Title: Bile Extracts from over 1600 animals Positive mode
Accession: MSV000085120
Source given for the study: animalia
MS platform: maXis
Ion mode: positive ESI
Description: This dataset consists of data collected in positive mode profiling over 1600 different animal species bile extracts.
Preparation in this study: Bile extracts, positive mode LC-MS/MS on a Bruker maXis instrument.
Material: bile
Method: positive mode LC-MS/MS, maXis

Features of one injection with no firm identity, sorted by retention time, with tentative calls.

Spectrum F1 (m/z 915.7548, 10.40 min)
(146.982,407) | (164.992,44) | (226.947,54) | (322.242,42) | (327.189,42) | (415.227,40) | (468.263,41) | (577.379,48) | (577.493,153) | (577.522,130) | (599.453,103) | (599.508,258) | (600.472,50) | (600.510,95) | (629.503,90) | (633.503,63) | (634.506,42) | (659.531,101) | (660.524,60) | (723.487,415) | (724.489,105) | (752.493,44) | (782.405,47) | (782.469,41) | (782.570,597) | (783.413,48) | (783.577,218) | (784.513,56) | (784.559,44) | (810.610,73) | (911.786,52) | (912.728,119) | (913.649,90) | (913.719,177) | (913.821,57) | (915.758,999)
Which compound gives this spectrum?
Tentative composition C55H104NaO8+. This ion alone may not settle the call. Much of the strong signal is not assigned to this ion.

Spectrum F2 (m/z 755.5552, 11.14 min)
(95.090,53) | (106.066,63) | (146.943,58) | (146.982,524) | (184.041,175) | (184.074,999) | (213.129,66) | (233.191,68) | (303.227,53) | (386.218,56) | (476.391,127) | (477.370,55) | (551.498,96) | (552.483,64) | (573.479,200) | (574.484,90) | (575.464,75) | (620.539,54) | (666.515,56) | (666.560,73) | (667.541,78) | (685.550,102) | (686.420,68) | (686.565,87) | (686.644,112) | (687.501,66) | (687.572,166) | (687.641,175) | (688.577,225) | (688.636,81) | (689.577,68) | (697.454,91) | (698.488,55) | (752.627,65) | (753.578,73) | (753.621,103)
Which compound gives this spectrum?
Tentative formulas, best first: C41H81NaO8P+ (score 0.34, explains 71%). Small ions: 106.066 C7H8N+.

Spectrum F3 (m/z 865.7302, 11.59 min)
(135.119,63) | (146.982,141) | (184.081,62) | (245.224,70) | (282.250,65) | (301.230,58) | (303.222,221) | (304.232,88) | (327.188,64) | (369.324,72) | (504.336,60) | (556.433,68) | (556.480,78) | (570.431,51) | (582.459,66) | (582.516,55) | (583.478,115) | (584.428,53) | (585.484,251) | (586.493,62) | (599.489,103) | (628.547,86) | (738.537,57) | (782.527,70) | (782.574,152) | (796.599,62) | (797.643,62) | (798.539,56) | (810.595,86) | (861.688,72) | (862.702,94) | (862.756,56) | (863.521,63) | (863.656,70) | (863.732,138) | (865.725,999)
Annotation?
Tentative composition C56H97O6+.

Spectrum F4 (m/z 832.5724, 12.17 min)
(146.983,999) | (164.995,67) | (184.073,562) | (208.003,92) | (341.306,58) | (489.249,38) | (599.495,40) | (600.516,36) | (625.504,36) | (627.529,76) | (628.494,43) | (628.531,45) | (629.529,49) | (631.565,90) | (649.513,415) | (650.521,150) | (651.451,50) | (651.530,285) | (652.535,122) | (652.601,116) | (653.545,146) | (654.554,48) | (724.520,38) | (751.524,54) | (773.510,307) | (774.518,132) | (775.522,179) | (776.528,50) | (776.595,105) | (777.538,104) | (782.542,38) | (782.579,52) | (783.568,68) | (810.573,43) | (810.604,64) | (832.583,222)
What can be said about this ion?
Tentative composition C46H84NNaO8P+. Likely class: Glycerophospholipids. A better scan would help confirm this.
Peak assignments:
- 341.306 C21H41O3+
- 773.510 C43H75NaO8P+ loss of C3H9N
- 775.522 C43H77NaO8P+ loss of C3H7N
- 832.583 precursor

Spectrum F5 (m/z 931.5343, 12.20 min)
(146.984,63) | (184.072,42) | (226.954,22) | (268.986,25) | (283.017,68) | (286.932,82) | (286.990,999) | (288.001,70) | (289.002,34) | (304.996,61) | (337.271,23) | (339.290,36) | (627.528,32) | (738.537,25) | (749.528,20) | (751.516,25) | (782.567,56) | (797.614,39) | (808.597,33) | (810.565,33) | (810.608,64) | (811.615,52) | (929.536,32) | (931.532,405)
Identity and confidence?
A weak lead: PI 40:7, C49H81O13P, [M+Na]+.
Peak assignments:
- 146.984 C4H4O4P+
- 931.532 precursor

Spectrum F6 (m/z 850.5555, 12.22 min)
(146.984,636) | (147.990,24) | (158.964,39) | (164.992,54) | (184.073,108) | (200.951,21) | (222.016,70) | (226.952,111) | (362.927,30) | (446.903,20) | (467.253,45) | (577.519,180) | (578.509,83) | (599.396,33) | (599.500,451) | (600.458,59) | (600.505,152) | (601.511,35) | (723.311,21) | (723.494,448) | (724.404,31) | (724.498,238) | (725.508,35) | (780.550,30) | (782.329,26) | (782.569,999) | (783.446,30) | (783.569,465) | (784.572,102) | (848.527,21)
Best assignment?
Tentative composition C45H82NNaO10P+. This ion alone may not settle the call.
Peak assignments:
- 146.984 C4H4O4P+
- 164.992 C2H7NaO5P+
